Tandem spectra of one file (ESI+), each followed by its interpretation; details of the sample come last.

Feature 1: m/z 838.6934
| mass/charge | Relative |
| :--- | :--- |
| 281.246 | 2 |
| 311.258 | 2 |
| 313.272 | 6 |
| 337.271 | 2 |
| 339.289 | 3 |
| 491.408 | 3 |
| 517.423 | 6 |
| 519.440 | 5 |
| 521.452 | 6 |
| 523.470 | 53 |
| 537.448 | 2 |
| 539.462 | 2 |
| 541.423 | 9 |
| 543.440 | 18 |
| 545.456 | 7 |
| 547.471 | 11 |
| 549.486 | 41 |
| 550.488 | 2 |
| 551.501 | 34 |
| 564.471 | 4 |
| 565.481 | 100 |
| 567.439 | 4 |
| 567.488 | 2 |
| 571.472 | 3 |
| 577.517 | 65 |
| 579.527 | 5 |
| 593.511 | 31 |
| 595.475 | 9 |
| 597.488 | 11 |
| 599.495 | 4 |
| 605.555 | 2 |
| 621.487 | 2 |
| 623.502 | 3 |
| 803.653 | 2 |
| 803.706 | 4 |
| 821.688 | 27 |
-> Ion formula probably C53H92NO6+. Confidence 0.87. Observed at 556 s.
Peak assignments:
  821.688: C53H91NO5+•
  597.488: C39H65O4+
  595.475: C39H63O4+
  577.517: C37H69O4+
  565.481: C35H65O5+
  551.501: C35H67O4+
  549.486: C35H65O4+
  547.471: C35H63O4+
  545.456: C35H61O4+
  543.440: C35H59O4+
  541.423: C35H57O4+
  523.470: C33H63O4+
  519.440: C33H59O4+
  517.423: C33H57O4+
  313.272: C19H37O3+

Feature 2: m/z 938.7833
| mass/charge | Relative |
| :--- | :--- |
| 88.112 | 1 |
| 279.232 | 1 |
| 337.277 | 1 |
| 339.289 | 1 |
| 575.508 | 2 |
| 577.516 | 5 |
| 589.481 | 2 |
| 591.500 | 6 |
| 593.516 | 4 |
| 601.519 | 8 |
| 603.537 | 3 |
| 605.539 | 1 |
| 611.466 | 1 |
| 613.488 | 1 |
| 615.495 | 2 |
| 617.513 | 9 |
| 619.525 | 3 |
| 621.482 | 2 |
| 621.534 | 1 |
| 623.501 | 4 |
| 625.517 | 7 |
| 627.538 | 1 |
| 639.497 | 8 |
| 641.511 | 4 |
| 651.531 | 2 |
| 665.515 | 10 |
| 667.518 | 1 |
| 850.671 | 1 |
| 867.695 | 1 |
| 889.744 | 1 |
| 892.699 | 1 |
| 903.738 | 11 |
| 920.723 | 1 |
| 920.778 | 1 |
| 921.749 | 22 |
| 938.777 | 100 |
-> Ion formula probably C59H104NO7+. This scan alone may not settle the call. Confidence 0.65. Observed at 557 s.
Peak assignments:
  938.777: precursor
  665.515: C43H69O5+
  641.511: C41H69O5+
  639.497: C41H67O5+
  627.538: C41H71O4+
  625.517: C41H69O4+
  623.501: C41H67O4+
  617.513: C39H69O5+
  615.495: C39H67O5+
  611.466: C39H63O5+
  603.537: C39H71O4+
  601.519: C39H69O4+
  593.516: C37H69O5+
  591.500: C37H67O5+
  589.481: C37H65O5+
  575.508: C40H65NO+•

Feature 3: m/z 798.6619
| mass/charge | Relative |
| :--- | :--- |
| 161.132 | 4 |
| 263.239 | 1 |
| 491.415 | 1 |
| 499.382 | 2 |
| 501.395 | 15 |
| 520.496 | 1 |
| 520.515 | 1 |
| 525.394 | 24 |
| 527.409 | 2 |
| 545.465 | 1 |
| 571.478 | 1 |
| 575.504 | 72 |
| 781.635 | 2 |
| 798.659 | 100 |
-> Ion formula probably C50H88NO6+. Observed at 558 s.
Peak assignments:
  798.659: precursor
  575.504: C37H67O4+
  525.394: C34H53O4+
  501.395: C32H53O4+
  161.132: C12H17+

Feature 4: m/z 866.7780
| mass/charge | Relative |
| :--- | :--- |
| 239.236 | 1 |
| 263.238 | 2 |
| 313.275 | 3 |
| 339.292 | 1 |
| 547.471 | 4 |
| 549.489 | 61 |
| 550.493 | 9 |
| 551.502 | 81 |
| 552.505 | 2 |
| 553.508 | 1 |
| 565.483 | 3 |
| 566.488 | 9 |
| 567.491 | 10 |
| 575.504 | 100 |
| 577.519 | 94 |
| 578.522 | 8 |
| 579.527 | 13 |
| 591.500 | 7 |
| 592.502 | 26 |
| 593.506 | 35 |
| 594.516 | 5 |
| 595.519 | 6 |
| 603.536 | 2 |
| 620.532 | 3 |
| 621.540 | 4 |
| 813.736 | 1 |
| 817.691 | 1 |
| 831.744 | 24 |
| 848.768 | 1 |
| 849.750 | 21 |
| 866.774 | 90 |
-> Neutral losses: H2O + NH3 to 831.744. Formula: undetermined. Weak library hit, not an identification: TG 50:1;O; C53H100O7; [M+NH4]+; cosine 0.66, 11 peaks. Observed at 561 s.

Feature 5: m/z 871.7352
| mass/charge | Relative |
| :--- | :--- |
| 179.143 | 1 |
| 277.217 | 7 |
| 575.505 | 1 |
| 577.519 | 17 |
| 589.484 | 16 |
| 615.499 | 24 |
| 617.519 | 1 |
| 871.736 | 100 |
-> Ion formula probably C55H99O7+. Observed at 561 s.
Peak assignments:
  871.736: precursor
  615.499: C39H67O5+
  589.484: C37H65O5+
  577.519: C37H69O4+
  575.505: C37H67O4+
  277.217: C18H29O2+
  179.143: C12H19O+

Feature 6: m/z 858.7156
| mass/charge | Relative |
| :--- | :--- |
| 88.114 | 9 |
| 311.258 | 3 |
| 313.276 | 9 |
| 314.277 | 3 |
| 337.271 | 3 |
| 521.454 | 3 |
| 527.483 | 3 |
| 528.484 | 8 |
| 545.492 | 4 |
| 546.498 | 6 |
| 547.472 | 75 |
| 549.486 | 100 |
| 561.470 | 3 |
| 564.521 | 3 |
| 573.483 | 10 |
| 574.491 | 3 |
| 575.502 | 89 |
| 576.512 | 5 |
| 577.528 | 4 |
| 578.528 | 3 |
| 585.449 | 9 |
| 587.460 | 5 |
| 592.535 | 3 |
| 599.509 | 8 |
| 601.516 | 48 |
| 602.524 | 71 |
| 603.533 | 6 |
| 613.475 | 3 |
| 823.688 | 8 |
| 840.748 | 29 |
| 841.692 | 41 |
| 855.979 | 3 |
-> Ion formula probably C53H96NO7+. Confidence 0.70. Observed at 563 s.
Peak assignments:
  841.692: C53H93O7+
  603.533: C39H71O4+
  601.516: C39H69O4+
  585.449: C37H61O5+
  575.502: C37H67O4+
  549.486: C35H65O4+
  547.472: C35H63O4+
  313.276: C19H37O3+

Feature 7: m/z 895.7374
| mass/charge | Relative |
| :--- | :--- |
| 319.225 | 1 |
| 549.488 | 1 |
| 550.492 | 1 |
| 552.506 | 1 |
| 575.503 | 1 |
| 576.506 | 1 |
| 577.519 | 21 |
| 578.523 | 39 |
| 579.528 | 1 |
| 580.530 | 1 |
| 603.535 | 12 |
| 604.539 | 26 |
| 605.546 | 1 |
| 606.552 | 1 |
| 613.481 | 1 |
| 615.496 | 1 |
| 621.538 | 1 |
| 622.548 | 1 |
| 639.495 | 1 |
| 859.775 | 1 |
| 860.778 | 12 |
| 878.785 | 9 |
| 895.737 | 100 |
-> Ion formula probably C55H100NaO7+. Observed at 569 s.

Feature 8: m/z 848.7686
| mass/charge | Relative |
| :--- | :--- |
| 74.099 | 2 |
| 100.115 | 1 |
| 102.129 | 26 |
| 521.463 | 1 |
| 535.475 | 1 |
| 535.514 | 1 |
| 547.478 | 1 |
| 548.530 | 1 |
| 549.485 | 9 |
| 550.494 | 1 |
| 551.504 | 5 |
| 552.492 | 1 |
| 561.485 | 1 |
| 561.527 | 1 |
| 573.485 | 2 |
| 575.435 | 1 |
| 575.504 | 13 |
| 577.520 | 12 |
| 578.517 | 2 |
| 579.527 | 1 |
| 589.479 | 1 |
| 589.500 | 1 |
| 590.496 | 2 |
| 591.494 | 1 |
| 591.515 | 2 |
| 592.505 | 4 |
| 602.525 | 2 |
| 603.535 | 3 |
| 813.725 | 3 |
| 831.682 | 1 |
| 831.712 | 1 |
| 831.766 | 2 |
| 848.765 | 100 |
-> The ion is C53H102NO6+. Confidence 0.99. Observed at 571 s.
Peak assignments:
  848.765: precursor
  603.535: C39H71O4+
  592.505: C37H68O5+•
  578.517: C36H68NO4+
  577.520: C37H69O4+
  575.504: C37H67O4+
  561.527: C37H69O3+
  551.504: C35H67O4+
  549.485: C35H65O4+

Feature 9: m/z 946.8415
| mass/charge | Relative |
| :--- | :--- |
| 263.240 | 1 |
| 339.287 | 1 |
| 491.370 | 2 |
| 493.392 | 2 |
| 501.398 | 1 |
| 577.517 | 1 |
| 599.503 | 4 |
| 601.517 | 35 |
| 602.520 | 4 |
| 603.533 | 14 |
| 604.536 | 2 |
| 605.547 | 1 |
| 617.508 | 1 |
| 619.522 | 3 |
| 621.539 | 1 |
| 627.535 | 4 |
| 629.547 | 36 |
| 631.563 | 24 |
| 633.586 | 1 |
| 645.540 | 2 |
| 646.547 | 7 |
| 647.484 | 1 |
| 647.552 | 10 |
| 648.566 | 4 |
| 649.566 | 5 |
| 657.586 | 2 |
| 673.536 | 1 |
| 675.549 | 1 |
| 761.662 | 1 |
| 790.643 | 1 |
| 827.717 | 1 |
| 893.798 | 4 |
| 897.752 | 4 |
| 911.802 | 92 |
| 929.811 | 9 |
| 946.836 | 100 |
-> Formula: undetermined. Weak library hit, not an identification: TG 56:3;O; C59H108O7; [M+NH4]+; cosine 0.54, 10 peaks. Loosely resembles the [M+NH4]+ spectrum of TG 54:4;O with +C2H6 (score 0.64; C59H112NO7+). Observed at 580 s.

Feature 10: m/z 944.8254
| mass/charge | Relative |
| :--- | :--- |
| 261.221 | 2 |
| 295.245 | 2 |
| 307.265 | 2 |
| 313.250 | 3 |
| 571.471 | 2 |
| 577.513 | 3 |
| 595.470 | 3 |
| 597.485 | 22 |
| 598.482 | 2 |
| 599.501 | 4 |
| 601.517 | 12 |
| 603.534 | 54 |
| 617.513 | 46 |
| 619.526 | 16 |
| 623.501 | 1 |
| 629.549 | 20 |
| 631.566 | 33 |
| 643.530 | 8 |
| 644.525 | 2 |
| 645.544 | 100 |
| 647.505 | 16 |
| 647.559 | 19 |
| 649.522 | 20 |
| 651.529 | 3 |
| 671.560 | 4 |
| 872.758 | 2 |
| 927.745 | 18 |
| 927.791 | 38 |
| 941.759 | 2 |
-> Likely formula C59H106O7 ([M+NH4]+, ion C59H110NO7+). Confidence 0.92. Observed at 585 s.
Peak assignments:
  671.560: C43H75O5+
  647.559: C41H75O5+
  645.544: C41H73O5+
  643.530: C41H71O5+
  631.566: C41H75O4+
  629.549: C41H73O4+
  617.513: C39H69O5+
  603.534: C39H71O4+
  601.517: C39H69O4+

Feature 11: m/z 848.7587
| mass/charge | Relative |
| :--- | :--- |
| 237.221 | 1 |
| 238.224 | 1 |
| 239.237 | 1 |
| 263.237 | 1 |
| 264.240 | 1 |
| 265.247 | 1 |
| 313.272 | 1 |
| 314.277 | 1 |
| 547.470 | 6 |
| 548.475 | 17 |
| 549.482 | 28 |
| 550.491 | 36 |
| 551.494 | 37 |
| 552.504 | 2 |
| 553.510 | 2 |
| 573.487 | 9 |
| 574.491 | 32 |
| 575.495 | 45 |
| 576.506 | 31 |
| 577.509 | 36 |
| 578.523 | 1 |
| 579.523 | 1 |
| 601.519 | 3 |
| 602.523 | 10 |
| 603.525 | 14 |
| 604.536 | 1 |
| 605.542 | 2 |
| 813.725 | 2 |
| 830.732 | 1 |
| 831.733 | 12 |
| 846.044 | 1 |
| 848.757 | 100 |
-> The ion is C53H100NO6+. What was isolated is the M+2 isotope of that ion. Observed at 606 s.

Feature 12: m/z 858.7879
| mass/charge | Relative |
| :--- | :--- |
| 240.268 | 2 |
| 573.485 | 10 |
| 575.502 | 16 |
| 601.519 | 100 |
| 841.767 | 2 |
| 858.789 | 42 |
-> Ion formula probably C55H104NO5+. Observed at 642 s.
Peak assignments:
  858.789: precursor
  601.519: C39H69O4+
  575.502: C37H67O4+
  573.485: C37H65O4+

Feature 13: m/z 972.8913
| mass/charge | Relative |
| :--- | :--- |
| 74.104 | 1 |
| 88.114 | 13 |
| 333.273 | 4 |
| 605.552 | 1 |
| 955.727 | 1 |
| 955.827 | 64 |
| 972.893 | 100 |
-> Ion formula probably C62H118NO6+. Observed at 643 s.

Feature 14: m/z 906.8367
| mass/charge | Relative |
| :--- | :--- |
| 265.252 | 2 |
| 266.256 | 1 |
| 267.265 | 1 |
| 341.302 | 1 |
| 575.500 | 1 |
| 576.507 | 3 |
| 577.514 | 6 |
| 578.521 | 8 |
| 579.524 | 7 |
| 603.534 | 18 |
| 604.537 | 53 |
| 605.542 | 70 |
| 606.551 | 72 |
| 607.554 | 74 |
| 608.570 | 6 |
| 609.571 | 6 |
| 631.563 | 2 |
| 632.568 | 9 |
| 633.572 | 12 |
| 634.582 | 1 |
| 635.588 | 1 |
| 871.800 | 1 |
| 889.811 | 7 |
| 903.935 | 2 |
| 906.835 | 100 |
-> The ion is C57H110NO6+. What was isolated is the M+2 isotope of that ion. Confidence 0.94. Observed at 648 s.

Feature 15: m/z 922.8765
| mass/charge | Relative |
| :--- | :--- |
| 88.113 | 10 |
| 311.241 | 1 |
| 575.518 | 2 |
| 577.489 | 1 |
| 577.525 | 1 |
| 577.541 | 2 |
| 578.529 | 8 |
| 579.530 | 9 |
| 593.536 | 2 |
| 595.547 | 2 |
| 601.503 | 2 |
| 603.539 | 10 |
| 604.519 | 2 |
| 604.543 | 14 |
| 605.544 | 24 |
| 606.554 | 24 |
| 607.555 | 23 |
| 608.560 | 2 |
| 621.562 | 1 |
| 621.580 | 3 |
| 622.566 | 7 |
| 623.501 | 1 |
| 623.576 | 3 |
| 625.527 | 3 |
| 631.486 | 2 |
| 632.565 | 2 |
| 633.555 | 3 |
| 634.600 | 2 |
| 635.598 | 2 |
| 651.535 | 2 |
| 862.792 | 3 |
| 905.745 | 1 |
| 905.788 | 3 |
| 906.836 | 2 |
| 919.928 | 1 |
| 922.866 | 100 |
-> Ion formula probably C58H116NO6+. Observed at 648 s.

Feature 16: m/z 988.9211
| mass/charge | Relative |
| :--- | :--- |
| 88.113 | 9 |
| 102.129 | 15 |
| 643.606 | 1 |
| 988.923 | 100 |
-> Ion formula probably C63H122NO6+. This scan alone may not settle the call. Confidence 0.87. Observed at 651 s.

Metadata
Sample origin: Homo sapiens
Material: white adipose tissue
Treatment: vehicle control (untreated)
Method: positive ion mode
Data set: Metabolomics Workbench ST000675 - GNPS - Effects of rosiglitazone treatment on lipid composition
Tags: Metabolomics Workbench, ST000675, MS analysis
